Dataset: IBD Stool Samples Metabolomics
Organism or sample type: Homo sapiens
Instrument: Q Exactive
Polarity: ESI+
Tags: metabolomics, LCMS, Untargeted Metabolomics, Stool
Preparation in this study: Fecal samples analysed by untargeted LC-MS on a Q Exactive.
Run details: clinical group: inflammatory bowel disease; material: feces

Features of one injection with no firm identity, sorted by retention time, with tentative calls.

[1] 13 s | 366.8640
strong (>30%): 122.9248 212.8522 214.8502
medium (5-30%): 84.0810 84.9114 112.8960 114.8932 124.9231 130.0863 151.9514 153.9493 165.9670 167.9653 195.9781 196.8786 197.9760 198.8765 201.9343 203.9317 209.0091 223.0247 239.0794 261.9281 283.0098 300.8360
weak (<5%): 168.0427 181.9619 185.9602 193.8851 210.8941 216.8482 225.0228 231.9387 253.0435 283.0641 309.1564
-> Likely inorganic or metal-containing ion.

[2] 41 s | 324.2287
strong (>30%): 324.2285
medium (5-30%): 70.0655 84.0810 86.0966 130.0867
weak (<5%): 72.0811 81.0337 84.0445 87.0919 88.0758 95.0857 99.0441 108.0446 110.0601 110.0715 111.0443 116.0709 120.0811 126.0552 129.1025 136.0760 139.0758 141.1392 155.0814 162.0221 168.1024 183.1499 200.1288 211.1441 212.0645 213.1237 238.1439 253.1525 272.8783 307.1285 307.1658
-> Best ion formula, uncertain: C17H30N3O3+. This spectrum alone may not be enough to confirm it.
Candidates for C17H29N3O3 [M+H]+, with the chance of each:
- COc1cc(CCC(=O)NCCCNCCCCN)ccc1O (in silico) 0.10
- none of these 0.90
Peak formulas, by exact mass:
- m/z 70.0655 C4H8N+
- m/z 72.0811 C4H10N+
- m/z 81.0337 C5H5O+
- m/z 84.0445 C4H6NO+
- m/z 84.0810 C5H10N+
- m/z 86.0966 C5H12N+
- m/z 87.0919 C4H11N2+
- m/z 88.0758 C4H10NO+
- m/z 95.0857 C7H11+
- m/z 99.0441 C5H7O2+
- m/z 108.0446 C6H6NO+
- m/z 110.0601 C6H8NO+
- m/z 110.0715 C5H8N3+
- m/z 111.0443 C6H7O2+
- m/z 116.0709 C5H10NO2+
- m/z 120.0811 C8H10N+
- m/z 126.0552 C6H8NO2+
- m/z 129.1025 C6H13N2O+
- m/z 130.0867 C6H12NO2+
- m/z 136.0760 C8H10NO+
- m/z 139.0758 C8H11O2+
- m/z 141.1392 C8H17N2+
- m/z 155.0814 C7H11N2O2+
- m/z 168.1024 C9H14NO2+
- m/z 183.1499 C10H19N2O+
- m/z 200.1288 C10H18NO3+
- m/z 211.1441 C11H19N2O2+
- m/z 213.1237 C10H17N2O3+
- m/z 238.1439 C13H20NO3+ (C4H10N2 lost)
- m/z 324.2285 precursor

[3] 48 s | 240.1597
strong (>30%): 166.0866
medium (5-30%): 70.0657 84.0810 111.0443 167.0903 193.1342 194.0819 194.1380 199.0717 222.1492 227.0667 240.1598
weak (<5%): 57.0705 84.9600 86.0968 95.0494 121.0654 129.1029 149.0604 167.0823 175.0062 198.0224 207.0663 216.9516 218.9955 222.0769 222.1132 223.0968 224.0922 234.9617
-> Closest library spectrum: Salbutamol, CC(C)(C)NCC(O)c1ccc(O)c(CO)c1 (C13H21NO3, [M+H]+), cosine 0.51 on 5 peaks; too weak to name it. Candidate ion formulas, none certain: C13H22NO3+, score 0.70. Assuming C13H22NO3+: fragments: 222.1492 C13H20NO2+, 166.0866 C9H12NO2+, 111.0443 C6H7O2+, 86.0968 C5H12N+, 84.0810 C5H10N+, 70.0657 C4H8N+. Losses from the precursor: H2O to 222.1492.

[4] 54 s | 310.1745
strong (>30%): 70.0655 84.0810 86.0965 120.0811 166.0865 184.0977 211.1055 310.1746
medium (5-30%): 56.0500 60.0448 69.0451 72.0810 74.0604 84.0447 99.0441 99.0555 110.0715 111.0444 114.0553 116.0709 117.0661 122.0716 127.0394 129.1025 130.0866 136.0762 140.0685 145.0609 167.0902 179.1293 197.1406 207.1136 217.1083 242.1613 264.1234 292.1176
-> Ion C13H25N3NaO4+, likely [M+Na]+ of C13H25N3O4; structure open.
Peak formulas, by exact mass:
- m/z 56.0500 C3H6N+
- m/z 60.0448 C2H6NO+
- m/z 69.0451 C3H5N2+
- m/z 70.0655 C4H8N+
- m/z 72.0810 C4H10N+
- m/z 74.0604 C3H8NO+
- m/z 84.0447 C4H6NO+
- m/z 84.0810 C5H10N+
- m/z 86.0965 C5H12N+
- m/z 99.0441 C5H7O2+
- m/z 99.0555 C4H7N2O+
- m/z 110.0715 C5H8N3+
- m/z 111.0444 C6H7O2+
- m/z 114.0553 C5H8NO2+
- m/z 116.0709 C5H10NO2+
- m/z 117.0661 C4H9N2O2+
- m/z 120.0811 C8H10N+
- m/z 122.0716 C6H8N3+
- m/z 127.0394 C6H7O3+
- m/z 129.1025 C6H13N2O+
- m/z 130.0866 C6H12NO2+
- m/z 136.0762 C8H10NO+
- m/z 140.0685 C5H11NNaO2+
- m/z 145.0609 C5H9N2O3+
- m/z 166.0865 C9H12NO2+
- m/z 184.0977 C9H14NO3+
- m/z 207.1136 C11H15N2O2+
- m/z 211.1055 C8H16N2NaO3+ (C5H9NO lost)
- m/z 310.1746 precursor

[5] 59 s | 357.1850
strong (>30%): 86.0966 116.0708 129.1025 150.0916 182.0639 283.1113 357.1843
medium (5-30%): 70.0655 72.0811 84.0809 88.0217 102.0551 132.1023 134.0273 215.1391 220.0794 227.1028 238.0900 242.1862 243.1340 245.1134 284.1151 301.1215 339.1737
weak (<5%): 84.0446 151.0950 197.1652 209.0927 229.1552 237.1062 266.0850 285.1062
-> Ion C17H29N2O4S+, likely [M+H]+ of C17H28N2O4S; structure open.
Peak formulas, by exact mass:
- m/z 70.0655 C4H8N+
- m/z 72.0811 C4H10N+
- m/z 84.0446 C4H6NO+
- m/z 84.0809 C5H10N+
- m/z 86.0966 C5H12N+
- m/z 88.0217 C3H6NS+
- m/z 102.0551 C4H8NO2+
- m/z 116.0708 C5H10NO2+
- m/z 129.1025 C6H13N2O+
- m/z 132.1023 C6H14NO2+
- m/z 134.0273 C4H8NO2S+
- m/z 150.0916 C9H12NO+
- m/z 182.0639 C9H12NOS+
- m/z 215.1391 C10H19N2O3+
- m/z 227.1028 C10H15N2O4+
- m/z 237.1062 C12H17N2OS+
- m/z 238.0900 C12H16NO2S+
- m/z 243.1340 C11H19N2O4+
- m/z 283.1113 C13H19N2O3S+ (C4H10O lost)
- m/z 301.1215 C13H21N2O4S+ (C4H8 lost)
- m/z 339.1737 C17H27N2O3S+ (H2O lost)
- m/z 357.1843 precursor

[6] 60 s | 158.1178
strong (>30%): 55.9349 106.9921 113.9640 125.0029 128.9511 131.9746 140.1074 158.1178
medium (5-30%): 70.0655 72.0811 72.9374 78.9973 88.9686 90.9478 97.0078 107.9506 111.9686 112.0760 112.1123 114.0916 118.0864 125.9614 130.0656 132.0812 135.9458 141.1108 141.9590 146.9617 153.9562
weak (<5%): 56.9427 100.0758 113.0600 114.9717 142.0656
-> Composition C8H16NO2+; not identified further. Some main peaks are unassigned, so the spectrum may be mixed.

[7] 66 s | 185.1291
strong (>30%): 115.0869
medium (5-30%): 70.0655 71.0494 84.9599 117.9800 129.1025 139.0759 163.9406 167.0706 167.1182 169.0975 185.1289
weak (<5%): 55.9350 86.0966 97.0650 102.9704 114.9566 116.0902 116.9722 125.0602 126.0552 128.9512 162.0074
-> Ion C9H17N2O2+, likely [M+H]+ of C9H16N2O2; structure open.
Candidates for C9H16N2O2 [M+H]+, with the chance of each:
- N-(2-oxopiperidin-3-yl)butanamide, CCCC(=O)NC1CCCNC1=O 0.17
- none of these 0.83
Peak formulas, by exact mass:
- m/z 70.0655 C4H8N+
- m/z 71.0494 C4H7O+
- m/z 115.0869 C5H11N2O+ (C4H6O lost)
- m/z 125.0602 C7H9O2+ (C2H8N2 lost)
- m/z 126.0552 C6H8NO2+ (C3H9N lost)
- m/z 129.1025 C6H13N2O+ (C3H4O lost)
- m/z 139.0759 C8H11O2+ (CH6N2 lost)
- m/z 167.1182 C9H15N2O+ (H2O lost)
- m/z 169.0975 C8H13N2O2+ (CH4 lost)
- m/z 185.1289 precursor

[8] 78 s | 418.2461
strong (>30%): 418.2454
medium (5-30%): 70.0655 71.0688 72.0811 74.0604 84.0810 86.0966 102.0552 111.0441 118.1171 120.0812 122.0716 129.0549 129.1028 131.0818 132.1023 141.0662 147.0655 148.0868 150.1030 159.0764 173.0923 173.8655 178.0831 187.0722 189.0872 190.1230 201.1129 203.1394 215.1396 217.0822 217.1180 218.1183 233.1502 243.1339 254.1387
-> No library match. Formula: undetermined. By mass alone: 173.0923 C7H13N2O3+, 159.0764 C6H11N2O3+, 150.1030 C8H12N3+, 148.0868 C8H10N3+, 147.0655 C6H11O4+, 141.0662 C6H9N2O2+, 132.1023 C6H14NO2+, 131.0818 C5H11N2O2+, 129.1028 C6H13N2O+, 129.0549 C6H9O3+, 122.0716 C6H8N3+, 120.0812 C8H10N+, 111.0441 C6H7O2+, 102.0552 C4H8NO2+, 86.0966 C5H12N+, 84.0810 C5H10N+, 74.0604 C3H8NO+, 72.0811 C4H10N+, 70.0655 C4H8N+. Commonly read as 120.0812 (phenylalanine immonium), 86.0966 (leucine or isoleucine immonium), 84.0810 (lysine or pipecolate immonium), though other structures fit.

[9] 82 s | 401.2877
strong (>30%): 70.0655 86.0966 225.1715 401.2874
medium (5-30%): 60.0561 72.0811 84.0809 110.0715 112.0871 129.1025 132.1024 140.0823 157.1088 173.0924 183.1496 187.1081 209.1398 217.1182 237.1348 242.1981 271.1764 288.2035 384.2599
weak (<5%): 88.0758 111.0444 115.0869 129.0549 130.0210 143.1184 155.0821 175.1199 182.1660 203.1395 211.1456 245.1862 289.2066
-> Ion C18H37N6O4+, likely [M+H]+ of C18H36N6O4; structure open. Class: Polypeptides.
Candidates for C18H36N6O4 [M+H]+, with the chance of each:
- Arg-Ile-Ile, CCC(C)C(NC(=O)C(NC(=O)C(N)CCCN=C(N)N)C(C)CC)C(=O)O 0.08
- Arg-Ile-Leu, CCC(C)C(NC(=O)C(N)CCCN=C(N)N)C(=O)NC(CC(C)C)C(=O)O 0.04
- Arg-Leu-Ile, CCC(C)C(NC(=O)C(CC(C)C)NC(=O)C(N)CCCN=C(N)N)C(=O)O 0.04
- none of these 0.84
Peak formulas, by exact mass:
- m/z 70.0655 C4H8N+
- m/z 72.0811 C4H10N+
- m/z 84.0809 C5H10N+
- m/z 86.0966 C5H12N+
- m/z 88.0758 C4H10NO+
- m/z 110.0715 C5H8N3+
- m/z 111.0444 C6H7O2+
- m/z 112.0871 C5H10N3+
- m/z 115.0869 C5H11N2O+
- m/z 129.0549 C6H9O3+
- m/z 129.1025 C6H13N2O+
- m/z 132.1024 C6H14NO2+
- m/z 140.0823 C6H10N3O+
- m/z 143.1184 C7H15N2O+
- m/z 155.0821 C7H11N2O2+
- m/z 157.1088 C6H13N4O+
- m/z 173.0924 C7H13N2O3+
- m/z 175.1199 C6H15N4O2+
- m/z 182.1660 C10H20N3+
- m/z 183.1496 C10H19N2O+
- m/z 187.1081 C8H15N2O3+
- m/z 203.1395 C9H19N2O3+
- m/z 209.1398 C10H17N4O+
- m/z 217.1182 C9H17N2O4+
- m/z 225.1715 C11H21N4O+
- m/z 242.1981 C11H24N5O+
- m/z 245.1862 C12H25N2O3+
- m/z 271.1764 C12H23N4O3+
- m/z 288.2035 C12H26N5O3+
- m/z 384.2599 C18H34N5O4+ (NH3 lost)
- m/z 401.2874 precursor

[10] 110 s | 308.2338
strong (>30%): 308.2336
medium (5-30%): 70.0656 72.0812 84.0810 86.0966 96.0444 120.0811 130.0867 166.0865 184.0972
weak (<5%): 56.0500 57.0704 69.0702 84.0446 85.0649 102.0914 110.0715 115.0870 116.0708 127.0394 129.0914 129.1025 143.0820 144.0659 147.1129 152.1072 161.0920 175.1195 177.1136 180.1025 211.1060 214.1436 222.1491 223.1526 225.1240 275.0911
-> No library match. Candidate ion formulas, none certain: C17H30N3O2+, score 0.50. By mass alone: 152.1072 C9H14NO+, 147.1129 C6H15N2O2+, 143.0820 C6H11N2O2+, 130.0867 C6H12NO2+, 129.1025 C6H13N2O+, 129.0914 C7H13O2+, 120.0811 C8H10N+, 116.0708 C5H10NO2+, 115.0870 C5H11N2O+, 110.0715 C5H8N3+, 102.0914 C5H12NO+, 96.0444 C5H6NO+, 86.0966 C5H12N+, 85.0649 C5H9O+, 84.0810 C5H10N+, 84.0446 C4H6NO+, 72.0812 C4H10N+, 70.0656 C4H8N+, 69.0702 C5H9+, 57.0704 C4H9+, 56.0500 C3H6N+. Commonly read as 120.0811 (phenylalanine immonium), 86.0966 (leucine or isoleucine immonium), 84.0810 (lysine or pipecolate immonium), though other structures fit.

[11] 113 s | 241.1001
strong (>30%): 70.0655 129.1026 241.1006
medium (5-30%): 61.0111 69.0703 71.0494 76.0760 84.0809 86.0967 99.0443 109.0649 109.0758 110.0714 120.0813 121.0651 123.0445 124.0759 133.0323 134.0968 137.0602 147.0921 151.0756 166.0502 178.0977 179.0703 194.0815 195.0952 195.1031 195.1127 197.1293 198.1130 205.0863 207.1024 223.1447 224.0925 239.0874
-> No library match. Candidate ion formulas, none certain: C11H17N2O2S+, score 0.53. Top candidate: [M+H]+ of C11H16N2O2S. Assuming C11H17N2O2S+: assigned ions: 197.1293 C10H17N2O2+, 195.1127 C10H15N2O2+, 195.0952 C10H15N2S+, 151.0756 C9H11O2+, 147.0921 C9H11N2+, 137.0602 C8H9O2+, 134.0968 C9H12N+, 133.0323 C5H9O2S+, 129.1026 C6H13N2O+, 124.0759 C7H10NO+, 123.0445 C7H7O2+, 121.0651 C8H9O+, 120.0813 C8H10N+, 109.0758 C6H9N2+, 109.0649 C7H9O+, 99.0443 C5H7O2+, 86.0967 C5H12N+, 84.0809 C5H10N+, 76.0760 C3H10NO+, 71.0494 C4H7O+, 70.0655 C4H8N+, 69.0703 C5H9+, 61.0111 C2H5S+. Losses from the precursor: CH2O2 to 195.0952.

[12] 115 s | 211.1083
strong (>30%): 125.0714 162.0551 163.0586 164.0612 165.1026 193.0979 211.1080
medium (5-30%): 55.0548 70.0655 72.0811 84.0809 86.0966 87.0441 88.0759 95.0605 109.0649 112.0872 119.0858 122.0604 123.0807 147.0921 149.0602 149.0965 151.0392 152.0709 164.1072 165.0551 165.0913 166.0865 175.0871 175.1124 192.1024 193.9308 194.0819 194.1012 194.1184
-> Best ion formula, uncertain: C10H15N2O3+.
Peak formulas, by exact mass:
- m/z 55.0548 C4H7+
- m/z 70.0655 C4H8N+
- m/z 72.0811 C4H10N+
- m/z 84.0809 C5H10N+
- m/z 86.0966 C5H12N+
- m/z 87.0441 C4H7O2+
- m/z 88.0759 C4H10NO+
- m/z 95.0605 C5H7N2+
- m/z 109.0649 C7H9O+
- m/z 119.0858 C9H11+ (CH4N2O3 lost)
- m/z 122.0604 C7H8NO+ (C3H7NO2 lost)
- m/z 123.0807 C8H11O+ (C2H4N2O2 lost)
- m/z 125.0714 C6H9N2O+ (C4H6O2 lost)
- m/z 147.0921 C9H11N2+ (CH2O2 + H2O lost)
- m/z 149.0602 C9H9O2+ (CH6N2O lost)
- m/z 151.0392 C8H7O3+ (C2H8N2 lost)
- m/z 152.0709 C8H10NO2+ (C2H5NO lost)
- m/z 162.0551 C9H8NO2+ (CH7NO lost)
- m/z 165.0551 C9H9O3+ (CH6N2 lost)
- m/z 165.1026 C9H13N2O+ (CH2O2 lost)
- m/z 166.0865 C9H12NO2+ (CH3NO lost)
- m/z 175.0871 C10H11N2O+ (2 H2O lost)
- m/z 193.0979 C10H13N2O2+ (H2O lost)
- m/z 194.0819 C10H12NO3+ (NH3 lost)
- m/z 211.1080 precursor

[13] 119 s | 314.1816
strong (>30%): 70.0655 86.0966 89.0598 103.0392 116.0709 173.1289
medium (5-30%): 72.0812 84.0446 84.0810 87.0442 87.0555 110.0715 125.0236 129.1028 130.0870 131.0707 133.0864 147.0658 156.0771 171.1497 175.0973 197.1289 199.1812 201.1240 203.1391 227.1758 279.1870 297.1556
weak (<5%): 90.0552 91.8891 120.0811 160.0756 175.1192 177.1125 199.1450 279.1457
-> Best ion formula, uncertain: C12H28NO8+.
Peak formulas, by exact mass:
- m/z 87.0442 C4H7O2+
- m/z 89.0598 C4H9O2+
- m/z 103.0392 C4H7O3+
- m/z 125.0236 C6H5O3+
- m/z 131.0707 C6H11O3+
- m/z 133.0864 C6H13O3+
- m/z 147.0658 C6H11O4+
- m/z 160.0756 C10H10NO+
- m/z 297.1556 C12H25O8+ (NH3 lost)

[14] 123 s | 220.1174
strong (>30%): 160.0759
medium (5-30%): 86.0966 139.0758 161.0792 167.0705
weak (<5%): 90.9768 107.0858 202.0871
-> Best ion formula, uncertain: C9H18NO5+. This spectrum alone may not be enough to confirm it. Some main peaks are unassigned, so the spectrum may be mixed.

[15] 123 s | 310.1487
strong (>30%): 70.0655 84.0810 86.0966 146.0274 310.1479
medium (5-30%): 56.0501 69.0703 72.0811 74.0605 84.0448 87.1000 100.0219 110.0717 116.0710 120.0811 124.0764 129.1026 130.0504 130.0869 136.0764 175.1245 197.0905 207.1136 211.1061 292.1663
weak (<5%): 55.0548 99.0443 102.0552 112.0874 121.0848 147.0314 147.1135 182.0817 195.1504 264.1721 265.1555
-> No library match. Formula: undetermined. By mass alone: 147.1135 C6H15N2O2+, 136.0764 C8H10NO+, 130.0869 C6H12NO2+, 130.0504 C5H8NO3+, 129.1026 C6H13N2O+, 124.0764 C7H10NO+, 120.0811 C8H10N+, 116.0710 C5H10NO2+, 112.0874 C5H10N3+, 110.0717 C5H8N3+, 102.0552 C4H8NO2+, 99.0443 C5H7O2+, 86.0966 C5H12N+, 84.0810 C5H10N+, 84.0448 C4H6NO+, 74.0605 C3H8NO+, 72.0811 C4H10N+, 70.0655 C4H8N+, 69.0703 C5H9+, 56.0501 C3H6N+, 55.0548 C4H7+. Commonly read as 120.0811 (phenylalanine immonium), 110.0717 (histidine immonium), 86.0966 (leucine or isoleucine immonium), though other structures fit.
